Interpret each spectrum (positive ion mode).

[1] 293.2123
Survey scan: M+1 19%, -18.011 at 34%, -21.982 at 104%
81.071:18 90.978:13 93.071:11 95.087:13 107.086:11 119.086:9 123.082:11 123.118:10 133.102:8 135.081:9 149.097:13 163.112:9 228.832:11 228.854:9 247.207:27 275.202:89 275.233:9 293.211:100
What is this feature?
Mass differences fit H2O to 275.202, CH2O2 to 247.207. Small ions: 135.081 C9H11O+, 133.102 C10H13+, 123.118 C9H15+, 123.082 C8H11O+, 119.086 C9H11+, 107.086 C8H11+, 95.087 C7H11+, 93.071 C7H9+, 81.071 C6H9+. RT = 334 s Collision energy 25.

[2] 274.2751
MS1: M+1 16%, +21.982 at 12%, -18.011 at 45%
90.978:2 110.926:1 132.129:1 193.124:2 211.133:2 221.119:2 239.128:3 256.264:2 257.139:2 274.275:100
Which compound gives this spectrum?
The ion is C16H36NO2+. A better scan would help confirm this. RT = 334 s Collision energy 25.

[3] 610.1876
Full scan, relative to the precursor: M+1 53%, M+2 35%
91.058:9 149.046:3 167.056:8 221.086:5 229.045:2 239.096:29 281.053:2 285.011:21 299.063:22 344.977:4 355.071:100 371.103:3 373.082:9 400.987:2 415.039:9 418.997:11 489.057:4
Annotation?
Reads as siloxane background ion. Estimated probability 0.95. RT = 335 s Collision energy 25.

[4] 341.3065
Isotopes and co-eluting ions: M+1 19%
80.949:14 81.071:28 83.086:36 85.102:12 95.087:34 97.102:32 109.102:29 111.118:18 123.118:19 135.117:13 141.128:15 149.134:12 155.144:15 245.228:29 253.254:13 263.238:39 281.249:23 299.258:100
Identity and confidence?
C21H41O3+; most likely C21H40O3 as [M+H]+. No structure assigned. Estimated probability 0.83. RT = 335 s Collision energy 25.
Annotated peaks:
  m/z 81.071 C6H9+
  m/z 83.086 C6H11+
  m/z 85.102 C6H13+
  m/z 95.087 C7H11+
  m/z 97.102 C7H13+
  m/z 109.102 C8H13+
  m/z 111.118 C8H15+
  m/z 123.118 C9H15+
  m/z 135.117 C10H15+
  m/z 149.134 C11H17+ (C10H24O3 lost)
  m/z 155.144 C10H19O+ (C11H22O2 lost)
  m/z 245.228 C18H29+ (C3H12O3 lost)
  m/z 253.254 C17H33O+ (C4H8O2 lost)

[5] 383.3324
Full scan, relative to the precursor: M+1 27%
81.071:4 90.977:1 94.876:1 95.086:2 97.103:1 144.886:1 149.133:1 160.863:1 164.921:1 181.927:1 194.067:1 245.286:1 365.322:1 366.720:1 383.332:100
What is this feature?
Tentative composition C27H43O+. Estimated probability 0.76. RT = 335 s Collision energy 25.
Annotated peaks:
  m/z 81.071 C6H9+
  m/z 95.086 C7H11+
  m/z 97.103 C7H13+
  m/z 149.133 C11H17+
  m/z 365.322 C27H41+ (H2O lost)
  m/z 383.332 precursor
Candidates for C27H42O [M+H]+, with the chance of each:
  3,5-cholestadien-7-one, CC(C)CCCC(C)C1CCC2C3C(=O)C=C4C=CCCC4(C)C3CCC12C 0.29
  CC(C)CCCC(C)C1CCC2C3C(C=O)=C4C=CCCC4(C)C3CCC12C 0.06
  CC(C)C=C1C(=O)C(C)C2CCC3C4CCC5CCCCC5(C)C4CC1C23C 0.05
  something else 0.60

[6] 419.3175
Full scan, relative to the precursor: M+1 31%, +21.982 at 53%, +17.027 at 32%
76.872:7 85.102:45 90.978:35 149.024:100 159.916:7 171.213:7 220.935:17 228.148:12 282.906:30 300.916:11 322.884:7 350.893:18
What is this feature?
Tentative composition C26H43O4+. This ion alone may not settle the call. Estimated probability 0.66. RT = 335 s Collision energy 25.
Annotated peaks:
  m/z 85.102 C6H13+
  m/z 149.024 C8H5O3+
  m/z 171.213 C12H27+

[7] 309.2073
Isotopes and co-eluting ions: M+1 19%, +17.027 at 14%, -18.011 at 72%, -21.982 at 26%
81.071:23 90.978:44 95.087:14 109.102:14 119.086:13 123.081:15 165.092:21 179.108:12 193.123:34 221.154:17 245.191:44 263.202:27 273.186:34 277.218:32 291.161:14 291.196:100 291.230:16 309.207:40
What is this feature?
The ion is C18H29O4+. RT = 336 s Collision energy 25.

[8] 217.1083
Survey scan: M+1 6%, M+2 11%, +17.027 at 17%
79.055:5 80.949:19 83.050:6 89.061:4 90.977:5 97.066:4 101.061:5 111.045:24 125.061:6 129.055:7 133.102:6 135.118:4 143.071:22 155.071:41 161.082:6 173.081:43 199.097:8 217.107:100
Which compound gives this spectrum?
Small ions: 129.055 C6H9O3+, 125.061 C7H9O2+, 111.045 C6H7O2+, 101.061 C5H9O2+, 97.066 C6H9O+, 89.061 C4H9O2+, 83.050 C5H7O+, 79.055 C6H7+. RT = 336 s Collision energy 25.

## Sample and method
Organism: Mus musculus
Acquired on: Thermo Q Exactive Plus Orbitrap
Treatment: high-fat diet
Method: positive mode, reversed phase C18
Material: liver
Time: 16 weeks
Genotype: LBP overexpression knock-in (LBP KI/KI)
Sample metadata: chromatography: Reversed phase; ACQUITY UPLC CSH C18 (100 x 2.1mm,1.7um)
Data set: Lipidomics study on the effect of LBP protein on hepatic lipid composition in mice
